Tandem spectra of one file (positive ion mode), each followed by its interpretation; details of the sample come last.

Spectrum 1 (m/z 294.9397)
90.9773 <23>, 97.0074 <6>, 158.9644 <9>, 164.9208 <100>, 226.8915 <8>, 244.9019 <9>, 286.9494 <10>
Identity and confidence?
Reads as inorganic or metal-containing ion. This scan alone may not settle the call. The spectrum may be mixed. Retention time: 33.6 min. CE 27.5.

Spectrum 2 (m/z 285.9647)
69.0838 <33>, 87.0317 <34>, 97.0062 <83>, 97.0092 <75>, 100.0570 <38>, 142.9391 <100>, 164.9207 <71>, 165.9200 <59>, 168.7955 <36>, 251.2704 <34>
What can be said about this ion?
Reads as inorganic or metal-containing ion. The spectrum may be mixed. Retention time: 33.5 min. CE 27.5.

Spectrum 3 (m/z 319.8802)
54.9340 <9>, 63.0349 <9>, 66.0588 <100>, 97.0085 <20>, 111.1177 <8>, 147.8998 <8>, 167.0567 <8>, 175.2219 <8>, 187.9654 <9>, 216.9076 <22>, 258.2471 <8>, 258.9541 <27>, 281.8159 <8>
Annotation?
Reads as inorganic or metal-containing ion. This scan alone may not settle the call. The spectrum may be mixed. Retention time: 33.6 min. CE 27.5.

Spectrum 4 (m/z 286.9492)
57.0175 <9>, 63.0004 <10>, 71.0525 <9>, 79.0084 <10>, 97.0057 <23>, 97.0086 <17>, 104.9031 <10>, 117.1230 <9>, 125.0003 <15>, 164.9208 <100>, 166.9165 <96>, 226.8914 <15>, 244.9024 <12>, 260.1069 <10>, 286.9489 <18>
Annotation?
Reads as inorganic or metal-containing ion. The spectrum may be mixed. Retention time: 33.4 min. CE 27.5.

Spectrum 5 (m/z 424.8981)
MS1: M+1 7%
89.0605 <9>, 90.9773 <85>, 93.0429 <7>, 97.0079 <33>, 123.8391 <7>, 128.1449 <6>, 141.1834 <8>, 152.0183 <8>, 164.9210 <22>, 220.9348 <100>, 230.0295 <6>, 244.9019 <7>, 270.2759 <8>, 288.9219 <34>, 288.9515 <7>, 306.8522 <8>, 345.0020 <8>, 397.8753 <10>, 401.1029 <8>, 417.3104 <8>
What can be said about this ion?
Reads as inorganic or metal-containing ion. Retention time: 33.6 min. CE 27.5.

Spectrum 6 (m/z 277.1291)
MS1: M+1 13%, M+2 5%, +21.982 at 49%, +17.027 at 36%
52.9424 <3>, 53.0073 <3>, 62.9114 <4>, 77.9351 <3>, 97.0072 <12>, 101.0601 <4> (C5H9O2+), 109.9966 <4>, 133.0499 <9> (C5H9O4+), 157.0499 <100> (C7H9O4+), 164.9207 <7>, 209.0798 <5>, 217.1076 <11> (C10H17O5+ loss of C2H4O2)
Which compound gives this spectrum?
Likely Triethyl citrate, CCOC(=O)CC(O)(CC(=O)OCC)C(=O)OCC (C12H20O7, [M+H]+). Likely class: Carboxylic acids and derivatives. Retention time: 33.4 min. CE 27.5.
Chance of each structure for C12H20O7 [M+H]+: Triethyl citrate, CCOC(=O)CC(O)(CC(=O)OCC)C(=O)OCC (0.83); other (0.17)

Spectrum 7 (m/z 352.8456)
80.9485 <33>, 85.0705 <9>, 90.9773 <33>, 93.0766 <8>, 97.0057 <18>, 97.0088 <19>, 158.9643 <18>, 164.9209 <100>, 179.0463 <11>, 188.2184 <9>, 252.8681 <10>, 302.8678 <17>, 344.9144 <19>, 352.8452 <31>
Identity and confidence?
Reads as inorganic or metal-containing ion. The spectrum may be mixed. Retention time: 33.4 min. CE 27.5.

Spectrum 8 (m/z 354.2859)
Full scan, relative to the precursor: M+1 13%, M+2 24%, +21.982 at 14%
59.0500 <15> (C3H7O+), 59.0583 <7>, 82.9457 <8>, 87.0449 <8> (C4H7O2+), 90.9776 <10>, 97.0071 <28>, 101.0605 <8> (C5H9O2+), 101.0967 <12> (C6H13O+), 103.0759 <100> (C5H11O2+), 164.9209 <22>, 169.1464 <7>, 260.0051 <8>, 286.8455 <8>, 299.8766 <11>, 332.6638 <8>, 342.1847 <8>
Identity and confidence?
Tentatively CCCCOCCOCCOCOCCOCCOCCCC (C17H36O6, [M+NH4]+). This scan alone may not settle the call. Retention time: 33.6 min. CE 27.5.
Chance of each structure for C17H36O6 [M+NH4]+: CCCCOCCOCCOCOCCOCCOCCCC (0.56); other (0.44)

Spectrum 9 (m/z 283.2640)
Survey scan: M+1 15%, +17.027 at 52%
55.0551 <8> (C4H7+), 61.0289 <6> (C2H5O2+), 67.0550 <12> (C5H7+), 68.9911 <6>, 69.0707 <19> (C5H9+), 71.0865 <7> (C5H11+), 81.0706 <29> (C6H9+), 83.0862 <26> (C6H11+), 89.0603 <23>, 95.0861 <43> (C7H11+), 97.0057 <13>, 97.0087 <10>, 97.1017 <11> (C7H13+), 105.0377 <7>, 109.0650 <8> (C7H9O+), 109.1017 <29> (C8H13+), 121.1016 <20> (C9H13+), 123.1172 <16> (C9H15+), 133.0862 <8>, 135.1173 <15> (C10H15+), 149.1330 <12> (C11H17+), 164.9207 <17>, 219.1762 <8>, 265.2167 <8>, 265.2527 <9> (C18H33O+ loss of H2O), 270.7179 <6>, 270.8768 <6>, 283.2634 <100> (C18H35O2+ (precursor))
What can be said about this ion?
Ion C18H35O2+, likely [M+H]+ of C18H34O2; structure open. Retention time: 33.5 min. CE 27.5.

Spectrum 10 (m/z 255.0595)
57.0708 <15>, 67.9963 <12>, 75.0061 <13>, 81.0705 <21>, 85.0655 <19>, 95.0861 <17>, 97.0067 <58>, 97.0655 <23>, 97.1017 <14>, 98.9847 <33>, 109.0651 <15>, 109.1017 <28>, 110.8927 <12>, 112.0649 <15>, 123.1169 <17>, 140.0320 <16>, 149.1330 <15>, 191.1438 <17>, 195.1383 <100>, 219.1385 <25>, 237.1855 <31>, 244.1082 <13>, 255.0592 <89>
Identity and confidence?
Unknown. The spectrum may be mixed. Retention time: 33.5 min. CE 27.5.

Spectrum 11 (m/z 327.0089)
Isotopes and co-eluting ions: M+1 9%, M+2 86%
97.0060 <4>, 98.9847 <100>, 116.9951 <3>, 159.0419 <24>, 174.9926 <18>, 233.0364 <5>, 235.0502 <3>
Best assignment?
Ion formula probably C9H19Cl3O4P+. Retention time: 33.6 min. CE 27.5.

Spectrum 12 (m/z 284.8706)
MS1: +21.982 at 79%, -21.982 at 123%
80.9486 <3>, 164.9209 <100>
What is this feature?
Reads as inorganic or metal-containing ion. Retention time: 33.4 min. CE 27.5.

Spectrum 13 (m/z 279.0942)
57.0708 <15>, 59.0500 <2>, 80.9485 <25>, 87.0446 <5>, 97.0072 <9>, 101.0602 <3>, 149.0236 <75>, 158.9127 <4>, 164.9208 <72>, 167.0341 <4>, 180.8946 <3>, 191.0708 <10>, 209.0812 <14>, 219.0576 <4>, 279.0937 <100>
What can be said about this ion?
Ion formula probably C18H16OP+. Much of the strong signal is not assigned to this ion. The spectrum may be mixed. Retention time: 33.4 min. CE 27.5.

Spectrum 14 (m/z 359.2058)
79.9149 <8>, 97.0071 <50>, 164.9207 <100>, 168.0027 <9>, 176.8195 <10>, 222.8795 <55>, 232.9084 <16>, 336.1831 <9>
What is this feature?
Ion formula probably C21H28NO4+. The selected precursor is its M+1 isotope peak. The spectrum may be mixed. Retention time: 33.5 min. CE 27.5.

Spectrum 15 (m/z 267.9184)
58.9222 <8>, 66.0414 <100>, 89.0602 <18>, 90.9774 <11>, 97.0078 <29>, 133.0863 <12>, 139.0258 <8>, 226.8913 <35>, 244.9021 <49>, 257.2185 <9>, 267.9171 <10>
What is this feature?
Reads as inorganic or metal-containing ion. This scan alone may not settle the call. The spectrum may be mixed. Retention time: 33.5 min. CE 27.5.

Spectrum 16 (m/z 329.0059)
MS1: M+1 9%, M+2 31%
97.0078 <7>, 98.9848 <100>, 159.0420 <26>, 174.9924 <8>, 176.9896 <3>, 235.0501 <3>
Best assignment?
Ion formula probably C9H19Cl3O4P+. The selected precursor is its M+2 isotope peak. Retention time: 33.4 min. CE 27.5.

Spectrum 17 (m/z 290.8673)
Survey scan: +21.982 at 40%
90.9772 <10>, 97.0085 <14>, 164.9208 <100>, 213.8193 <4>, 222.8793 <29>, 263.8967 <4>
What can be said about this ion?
Reads as inorganic or metal-containing ion. Retention time: 33.5 min. CE 27.5.

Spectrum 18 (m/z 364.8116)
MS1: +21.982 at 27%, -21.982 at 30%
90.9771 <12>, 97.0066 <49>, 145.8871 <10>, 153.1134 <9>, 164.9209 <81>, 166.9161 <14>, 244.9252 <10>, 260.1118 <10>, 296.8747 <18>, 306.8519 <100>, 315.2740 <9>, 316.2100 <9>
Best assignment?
Reads as inorganic or metal-containing ion. Retention time: 33.6 min. CE 27.5.

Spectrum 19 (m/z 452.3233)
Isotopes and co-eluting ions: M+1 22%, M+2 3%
57.0708 <10> (C4H9+), 78.9003 <7>, 78.9577 <7>, 89.0604 <42> (C4H9O2+), 90.9773 <9>, 97.0071 <27>, 107.0709 <13> (C4H11O3+), 116.1477 <7>, 145.1226 <65> (C8H17O2+), 149.1180 <12> (C7H17O3+), 155.0704 <60> (C8H11O3+), 157.0863 <12> (C8H13O3+), 163.1332 <100> (C8H19O3+), 164.9211 <15>, 173.0813 <15> (C8H13O4+), 180.8946 <9>, 217.1077 <17> (C10H17O5+), 231.7391 <8>, 244.0145 <7>, 248.8827 <9>, 255.1605 <11>, 261.1340 <12>, 306.0370 <7>, 317.1961 <39>, 340.8061 <11>, 384.7960 <17>, 432.3326 <7>
Annotation?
Tentatively Bis[2-(2-butoxyethoxy)ethyl] hexandioate, CCCCOCCOCCOC(=O)CCCCC(=O)OCCOCCOCCCC (C22H42O8, [M+NH4]+). Retention time: 33.5 min. CE 27.5.
Chance of each structure for C22H42O8 [M+NH4]+: Bis[2-(2-butoxyethoxy)ethyl] hexandioate, CCCCOCCOCCOC(=O)CCCCC(=O)OCCOCCOCCCC (0.68); other (0.32)

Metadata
Species: Homo sapiens
Mass spectrometer: Thermo Q Exactive Orbitrap
Material: Adipocyte spheroids
Time: day 12
Treatment: adipogenic differentiation cocktail
Strain: TERT-hWA
Extract: ACN phase
Method: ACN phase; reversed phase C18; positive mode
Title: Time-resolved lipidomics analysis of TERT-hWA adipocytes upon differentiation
